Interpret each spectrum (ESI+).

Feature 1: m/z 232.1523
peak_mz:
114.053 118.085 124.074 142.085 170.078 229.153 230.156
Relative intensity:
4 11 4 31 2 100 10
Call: Tentative composition C11H22NO4+. A better scan would help confirm this. Much of the strong signal is not assigned to this ion. Elutes at 5.7 min. CE 16.

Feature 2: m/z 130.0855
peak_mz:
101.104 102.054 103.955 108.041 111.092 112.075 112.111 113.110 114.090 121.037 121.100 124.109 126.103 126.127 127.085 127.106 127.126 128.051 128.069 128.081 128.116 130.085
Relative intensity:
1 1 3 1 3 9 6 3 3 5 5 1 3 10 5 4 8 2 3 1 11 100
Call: Tentative composition C6H12NO2+. Elutes at 5.8 min. CE 8.

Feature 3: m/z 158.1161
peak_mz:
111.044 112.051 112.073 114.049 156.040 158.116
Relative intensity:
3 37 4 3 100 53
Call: Tentative composition C8H16NO2+. A better scan would help confirm this. Elutes at 5.7 min. CE 10.

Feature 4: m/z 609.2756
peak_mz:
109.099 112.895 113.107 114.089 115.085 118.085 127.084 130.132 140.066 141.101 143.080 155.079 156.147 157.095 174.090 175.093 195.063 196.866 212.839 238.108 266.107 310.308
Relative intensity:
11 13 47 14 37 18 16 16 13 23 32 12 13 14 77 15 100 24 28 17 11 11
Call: Tentatively Reserpine, COC(=O)C1C2CC3c4[nH]c5cc(OC)ccc5c4CCN3CC2CC(OC(=O)c2cc(OC)c(OC)c(OC)c2)C1OC (C33H40N2O9, [M+H]+). Estimated probability 0.58. Elutes at 5.7 min. CE 46.
Peak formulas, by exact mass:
  266.107: C21H14+•
  238.108: C15H14N2O+•
  195.063: C10H11O4+
  174.090: C11H12NO+
  157.095: C7H13N2O2+
  155.079: C7H11N2O2+
  143.080: C6H11N2O2+
  141.101: C7H13N2O+
  118.085: C5H12NO2+
  115.085: C5H11N2O+
  113.107: C6H13N2+
Possible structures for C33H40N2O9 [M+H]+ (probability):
  Reserpine, COC(=O)C1C2CC3c4[nH]c5cc(OC)ccc5c4CCN3CC2CC(OC(=O)c2cc(OC)c(OC)c(OC)c2)C1OC: 58%
  Methoserpidine, COC(=O)C1C2CC3c4[nH]c5ccc(OC)cc5c4CCN3CC2CC(OC(=O)c2cc(OC)c(OC)c(OC)c2)C1OC: 20%
  not listed: 22%

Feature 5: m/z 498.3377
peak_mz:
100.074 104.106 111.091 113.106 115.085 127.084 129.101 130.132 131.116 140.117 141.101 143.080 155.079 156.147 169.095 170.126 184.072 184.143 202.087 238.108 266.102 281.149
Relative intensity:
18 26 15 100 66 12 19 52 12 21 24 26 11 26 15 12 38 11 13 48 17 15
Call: Low-mass fragments fit 156.147 C8H18N3+, 143.080 C6H11N2O2+, 140.117 C7H14N3+, 130.132 C6H16N3+, 115.085 C5H11N2O+, 113.106 C6H13N2+, 111.091 C6H11N2+, 104.106 C5H14NO+. Possible markers: 104.106 (choline). Formula: undetermined. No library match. Elutes at 5.5 min. CE 37.4.

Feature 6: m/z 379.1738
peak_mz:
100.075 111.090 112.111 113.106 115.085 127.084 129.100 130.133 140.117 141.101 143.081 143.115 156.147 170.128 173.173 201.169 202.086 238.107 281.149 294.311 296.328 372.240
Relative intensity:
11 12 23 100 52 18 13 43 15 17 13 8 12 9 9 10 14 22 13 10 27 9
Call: Low-mass fragments fit 130.133 C6H16N3+, 115.085 C5H11N2O+, 113.106 C6H13N2+, 112.111 C7H14N+. Ranked ion formulas (unconfirmed): C21H23N4O3+ (score 0.22, explains 66%). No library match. Elutes at 5.4 min. CE 28.

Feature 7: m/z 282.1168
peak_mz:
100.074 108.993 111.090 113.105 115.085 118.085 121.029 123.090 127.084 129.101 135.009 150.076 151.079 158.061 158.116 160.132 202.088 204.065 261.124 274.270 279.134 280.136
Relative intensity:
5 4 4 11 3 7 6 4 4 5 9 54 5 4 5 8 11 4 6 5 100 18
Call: Tentative composition C10H20NO8+. This spectrum alone may not be enough to confirm it. Much of the strong signal is not assigned to this ion. Elutes at 5.7 min. CE 20.

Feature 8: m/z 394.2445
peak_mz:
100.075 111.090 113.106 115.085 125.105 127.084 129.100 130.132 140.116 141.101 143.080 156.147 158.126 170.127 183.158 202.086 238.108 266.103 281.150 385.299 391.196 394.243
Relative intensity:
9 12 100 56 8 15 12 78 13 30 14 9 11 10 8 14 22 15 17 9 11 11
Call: Low-mass fragments fit 170.127 C8H16N3O+, 143.080 C6H11N2O2+, 130.132 C6H16N3+, 125.105 C7H13N2+, 115.085 C5H11N2O+, 113.106 C6H13N2+, 111.090 C6H11N2+. Formula: undetermined. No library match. Elutes at 5.6 min. CE 29.

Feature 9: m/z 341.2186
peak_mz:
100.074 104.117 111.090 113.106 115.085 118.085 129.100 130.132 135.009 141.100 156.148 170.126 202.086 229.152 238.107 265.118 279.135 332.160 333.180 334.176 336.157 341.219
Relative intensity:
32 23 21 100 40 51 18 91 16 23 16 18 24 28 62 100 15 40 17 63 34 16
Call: Low-mass fragments fit 156.148 C8H18N3+, 130.132 C6H16N3+, 118.085 C5H12NO2+, 113.106 C6H13N2+, 104.117 C4H14N3+. Formula: undetermined. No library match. Elutes at 5.7 min. CE 25.

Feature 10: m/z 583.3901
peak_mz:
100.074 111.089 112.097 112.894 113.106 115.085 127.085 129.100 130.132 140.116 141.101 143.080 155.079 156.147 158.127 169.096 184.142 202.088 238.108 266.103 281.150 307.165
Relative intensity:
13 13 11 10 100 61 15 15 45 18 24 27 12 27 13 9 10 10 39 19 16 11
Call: Low-mass fragments fit 158.127 C7H16N3O+, 143.080 C6H11N2O2+, 130.132 C6H16N3+, 115.085 C5H11N2O+, 113.106 C6H13N2+. Formula: undetermined. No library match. Elutes at 5.5 min. CE 44.

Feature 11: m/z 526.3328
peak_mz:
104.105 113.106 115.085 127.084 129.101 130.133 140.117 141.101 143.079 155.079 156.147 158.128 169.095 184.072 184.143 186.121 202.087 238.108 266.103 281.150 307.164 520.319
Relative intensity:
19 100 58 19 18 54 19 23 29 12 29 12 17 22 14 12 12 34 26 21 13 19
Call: Low-mass fragments fit 140.117 C7H14N3+, 130.133 C6H16N3+, 115.085 C5H11N2O+, 113.106 C6H13N2+, 104.105 C5H14NO+. Possible markers: 104.105 (choline). Formula: undetermined. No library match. Elutes at 5.5 min. CE 40.

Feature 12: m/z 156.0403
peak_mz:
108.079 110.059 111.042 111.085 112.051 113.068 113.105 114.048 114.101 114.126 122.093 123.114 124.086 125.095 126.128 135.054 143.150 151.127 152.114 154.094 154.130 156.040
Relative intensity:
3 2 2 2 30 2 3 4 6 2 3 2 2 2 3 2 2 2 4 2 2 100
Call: Composition C3H11NO4P+; not identified further. A better scan would help confirm this. Estimated probability 0.93. Elutes at 5.6 min. CE 10.

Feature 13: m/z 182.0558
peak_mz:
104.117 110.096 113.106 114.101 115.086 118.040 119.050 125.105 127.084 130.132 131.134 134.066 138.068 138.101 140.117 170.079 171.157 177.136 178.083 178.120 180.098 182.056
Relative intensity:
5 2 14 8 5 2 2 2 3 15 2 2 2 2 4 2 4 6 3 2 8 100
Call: Tentative composition C7H13KNO2+. This ion alone may not settle the call. Elutes at 5.4 min. CE 12.1.

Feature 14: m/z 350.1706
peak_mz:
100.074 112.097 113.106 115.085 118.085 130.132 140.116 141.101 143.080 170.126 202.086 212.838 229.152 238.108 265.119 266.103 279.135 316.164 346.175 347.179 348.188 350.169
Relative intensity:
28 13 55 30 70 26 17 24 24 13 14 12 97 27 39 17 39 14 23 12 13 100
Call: Low-mass fragments fit 143.080 C6H11N2O2+, 130.132 C6H16N3+, 118.085 C5H12NO2+, 113.106 C6H13N2+. Formula: undetermined. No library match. Elutes at 5.7 min. CE 26.

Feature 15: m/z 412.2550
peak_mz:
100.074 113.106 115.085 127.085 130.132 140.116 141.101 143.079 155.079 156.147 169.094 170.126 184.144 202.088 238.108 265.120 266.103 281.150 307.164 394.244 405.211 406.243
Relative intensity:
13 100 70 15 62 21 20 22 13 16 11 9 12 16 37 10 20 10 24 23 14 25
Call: Precursor loses H2O to 394.244. Low-mass fragments fit 140.116 C7H14N3+, 130.132 C6H16N3+, 115.085 C5H11N2O+, 113.106 C6H13N2+. Formula: undetermined. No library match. Elutes at 5.6 min. CE 31.

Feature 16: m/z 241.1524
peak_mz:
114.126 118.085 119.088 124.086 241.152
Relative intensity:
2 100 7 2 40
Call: Low-mass fragments fit 118.085 C5H12NO2+. Ranked ion formulas (unconfirmed): C12H21N2O3+ (score 0.71, explains 61%). Top candidate: [M+H]+ of C12H20N2O3. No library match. Elutes at 5.7 min. CE 17.

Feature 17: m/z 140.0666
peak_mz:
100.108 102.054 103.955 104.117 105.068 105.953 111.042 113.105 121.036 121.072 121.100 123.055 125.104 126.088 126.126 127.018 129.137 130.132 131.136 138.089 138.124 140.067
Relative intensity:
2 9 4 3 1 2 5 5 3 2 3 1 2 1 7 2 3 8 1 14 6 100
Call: Low-mass fragments fit 102.054 C4H8NO2+. Formula: undetermined. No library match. Elutes at 5.7 min. CE 9.

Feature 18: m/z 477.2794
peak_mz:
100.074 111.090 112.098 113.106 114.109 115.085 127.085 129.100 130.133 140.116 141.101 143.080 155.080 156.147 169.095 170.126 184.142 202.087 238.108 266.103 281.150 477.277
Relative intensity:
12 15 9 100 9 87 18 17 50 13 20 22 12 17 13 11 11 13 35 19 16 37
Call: Low-mass fragments fit 156.147 C8H18N3+, 143.080 C6H11N2O2+, 140.116 C7H14N3+, 130.133 C6H16N3+, 115.085 C5H11N2O+, 113.106 C6H13N2+, 111.090 C6H11N2+. Formula: undetermined. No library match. Elutes at 5.4 min. CE 36.

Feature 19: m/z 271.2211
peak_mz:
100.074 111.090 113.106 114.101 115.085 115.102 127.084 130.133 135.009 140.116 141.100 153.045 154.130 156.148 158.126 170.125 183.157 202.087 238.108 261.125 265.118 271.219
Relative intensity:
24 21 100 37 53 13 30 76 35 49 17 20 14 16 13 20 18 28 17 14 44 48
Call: Low-mass fragments fit 156.148 C8H18N3+, 130.133 C6H16N3+, 114.101 C5H12N3+. Formula: undetermined. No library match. Elutes at 5.4 min. CE 19.

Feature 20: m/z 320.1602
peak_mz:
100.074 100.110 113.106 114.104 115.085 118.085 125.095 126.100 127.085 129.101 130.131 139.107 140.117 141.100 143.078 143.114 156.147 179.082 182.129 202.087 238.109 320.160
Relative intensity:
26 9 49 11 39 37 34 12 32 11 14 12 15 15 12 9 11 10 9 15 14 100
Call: Low-mass fragments fit 140.117 C7H14N3+, 118.085 C5H12NO2+, 115.085 C5H11N2O+, 113.106 C6H13N2+. Formula: undetermined. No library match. Elutes at 5.7 min. CE 23.

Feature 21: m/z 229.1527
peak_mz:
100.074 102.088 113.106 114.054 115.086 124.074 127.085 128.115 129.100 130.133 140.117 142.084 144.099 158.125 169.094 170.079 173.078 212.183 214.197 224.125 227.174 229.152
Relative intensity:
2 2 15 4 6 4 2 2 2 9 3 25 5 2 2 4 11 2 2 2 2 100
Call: Tentative composition C11H21N2O3+. A better scan would help confirm this. Elutes at 5.6 min. CE 16.

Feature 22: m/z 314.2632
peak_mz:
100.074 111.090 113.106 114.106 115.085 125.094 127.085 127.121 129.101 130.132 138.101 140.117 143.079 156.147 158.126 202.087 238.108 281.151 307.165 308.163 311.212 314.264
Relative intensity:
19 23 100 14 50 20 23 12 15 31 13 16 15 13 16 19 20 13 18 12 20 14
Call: Low-mass fragments fit 113.106 C6H13N2+. Formula: undetermined. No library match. Elutes at 5.5 min. CE 23.

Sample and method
Organism or sample type: Homo sapiens
Acquired on: Agilent 6550 QTOF
Method: HILIC positive mode
Material: follicular fluid
Sample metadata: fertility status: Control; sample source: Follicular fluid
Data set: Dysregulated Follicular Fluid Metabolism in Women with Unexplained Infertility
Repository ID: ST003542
